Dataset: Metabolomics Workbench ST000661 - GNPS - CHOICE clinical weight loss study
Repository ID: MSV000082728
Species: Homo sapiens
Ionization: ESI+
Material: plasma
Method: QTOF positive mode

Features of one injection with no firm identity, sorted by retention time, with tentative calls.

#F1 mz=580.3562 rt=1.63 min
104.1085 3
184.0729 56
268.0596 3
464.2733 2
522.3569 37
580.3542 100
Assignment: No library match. Candidate ion formulas, none certain: C28H51N3NaO8+ (82% of fragment height).

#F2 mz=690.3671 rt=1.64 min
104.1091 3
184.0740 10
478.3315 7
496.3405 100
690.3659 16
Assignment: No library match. Candidate ion formulas, none certain: C33H56NO14+ (85% of fragment height).

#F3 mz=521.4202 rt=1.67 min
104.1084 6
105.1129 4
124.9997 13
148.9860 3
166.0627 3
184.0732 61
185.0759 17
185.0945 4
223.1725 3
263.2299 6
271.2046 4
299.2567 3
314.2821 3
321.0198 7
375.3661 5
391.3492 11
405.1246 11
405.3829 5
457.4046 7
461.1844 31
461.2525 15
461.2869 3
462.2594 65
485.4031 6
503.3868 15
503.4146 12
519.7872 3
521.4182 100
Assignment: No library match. No confident formula. Losses from the precursor: CH2O2 + H2O to 457.4046. Small ions: 105.1129 C3H13N4+.

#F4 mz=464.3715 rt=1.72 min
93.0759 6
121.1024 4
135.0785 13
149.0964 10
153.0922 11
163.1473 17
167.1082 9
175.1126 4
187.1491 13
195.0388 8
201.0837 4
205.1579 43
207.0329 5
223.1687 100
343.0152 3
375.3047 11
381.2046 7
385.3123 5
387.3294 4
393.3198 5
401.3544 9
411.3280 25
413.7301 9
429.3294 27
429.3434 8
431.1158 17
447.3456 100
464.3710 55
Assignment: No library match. No confident formula. Losses from the precursor: NH3 to 447.3456. Small ions: 149.0964 C10H13O+.

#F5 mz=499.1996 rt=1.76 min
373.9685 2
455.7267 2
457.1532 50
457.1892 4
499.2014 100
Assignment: Tentative composition C22H38NaO7P2+. This ion alone may not settle the call.
Fragment ions: 457.1532: C19H32NaO7P2+ | 457.1892: C20H36NaO6P2+ | 499.2014: precursor

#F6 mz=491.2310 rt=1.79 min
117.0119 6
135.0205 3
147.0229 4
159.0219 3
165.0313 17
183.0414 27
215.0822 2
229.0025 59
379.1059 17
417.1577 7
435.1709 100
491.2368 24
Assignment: Tentative composition C23H41O7P2+. Class: Benzene and substituted derivatives.
Fragment ions: 165.0313: C5H10O4P+ | 229.0025: C5H11O6P2+ | 379.1059: C15H25O7P2+ | 417.1577: C19H31O6P2+ | 435.1709: C19H33O7P2+ | 491.2368: precursor

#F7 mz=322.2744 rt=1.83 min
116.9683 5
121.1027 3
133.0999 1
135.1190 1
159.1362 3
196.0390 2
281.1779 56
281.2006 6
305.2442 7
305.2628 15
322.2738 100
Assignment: Ion formula C20H36NO2+; adduct and structure open. A better scan would help confirm this.

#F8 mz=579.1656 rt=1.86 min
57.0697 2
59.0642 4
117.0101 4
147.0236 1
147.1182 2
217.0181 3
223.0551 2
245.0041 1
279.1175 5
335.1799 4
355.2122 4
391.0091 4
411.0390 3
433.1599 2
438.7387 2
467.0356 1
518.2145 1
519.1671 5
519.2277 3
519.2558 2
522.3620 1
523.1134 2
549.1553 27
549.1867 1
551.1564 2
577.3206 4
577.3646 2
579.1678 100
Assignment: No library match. No confident formula. Losses from the precursor: CH2O to 549.1553. Small ions: 57.0697 C4H9+.

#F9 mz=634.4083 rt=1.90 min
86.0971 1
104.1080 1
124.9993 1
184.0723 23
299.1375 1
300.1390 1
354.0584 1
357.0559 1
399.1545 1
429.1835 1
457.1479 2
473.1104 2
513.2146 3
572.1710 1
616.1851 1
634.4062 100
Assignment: Tentative composition C32H61NO9P+. A better scan would help confirm this.

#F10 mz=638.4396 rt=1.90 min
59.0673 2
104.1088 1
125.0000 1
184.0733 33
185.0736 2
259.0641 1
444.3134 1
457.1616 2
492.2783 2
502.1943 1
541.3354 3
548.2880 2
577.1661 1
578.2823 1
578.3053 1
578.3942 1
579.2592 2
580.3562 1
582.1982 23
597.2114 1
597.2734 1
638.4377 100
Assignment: Likely the lipid PS O-26:0 (C32H64NO9P, [M+H]+). A better scan would help confirm this.
Fragment ions: 184.0733: C5H15NO4P+ | 638.4377: precursor

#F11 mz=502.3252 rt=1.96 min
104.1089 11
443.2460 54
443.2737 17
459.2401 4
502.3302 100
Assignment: Ion formula C24H50NNaO6P+; adduct and structure open. A better scan would help confirm this.

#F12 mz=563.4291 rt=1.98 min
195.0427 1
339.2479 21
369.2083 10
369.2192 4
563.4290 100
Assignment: Tentative composition C32H60NaO6+. This ion alone may not settle the call.

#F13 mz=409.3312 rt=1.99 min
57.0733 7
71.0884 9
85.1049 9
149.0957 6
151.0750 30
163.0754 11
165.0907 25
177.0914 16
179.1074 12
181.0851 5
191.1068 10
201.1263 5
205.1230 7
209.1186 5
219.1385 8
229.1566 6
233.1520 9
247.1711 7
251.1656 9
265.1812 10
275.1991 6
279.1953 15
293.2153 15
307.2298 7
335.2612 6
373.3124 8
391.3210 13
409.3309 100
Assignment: Tentative composition C25H45O4+. A better scan would help confirm this.
Fragment ions: 149.0957: C10H13O+ | 151.0750: C9H11O2+ | 163.0754: C10H11O2+ | 165.0907: C10H13O2+ | 177.0914: C11H13O2+ | 179.1074: C11H15O2+ | 191.1068: C12H15O2+ | 205.1230: C13H17O2+ | 209.1186: C12H17O3+ | 219.1385: C14H19O2+ | 251.1656: C15H23O3+ | 265.1812: C16H25O3+ | 279.1953: C17H27O3+ | 373.3124: C25H41O2+ | 391.3210: C25H43O3+ | 409.3309: precursor

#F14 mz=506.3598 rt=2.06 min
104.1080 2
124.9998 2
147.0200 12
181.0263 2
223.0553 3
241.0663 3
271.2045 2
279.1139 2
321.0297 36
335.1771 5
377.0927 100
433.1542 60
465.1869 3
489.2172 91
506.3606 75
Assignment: Tentative composition C26H53NO6P+. Much of the strong signal is not assigned to this ion.

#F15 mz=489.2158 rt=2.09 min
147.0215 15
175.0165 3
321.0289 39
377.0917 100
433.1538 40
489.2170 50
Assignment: Tentative composition C23H39O7P2+. This ion alone may not settle the call.
Fragment ions: 147.0215: C5H8O3P+ | 321.0289: C11H15O7P2+ | 377.0917: C15H23O7P2+ | 433.1538: C19H31O7P2+ | 489.2170: precursor
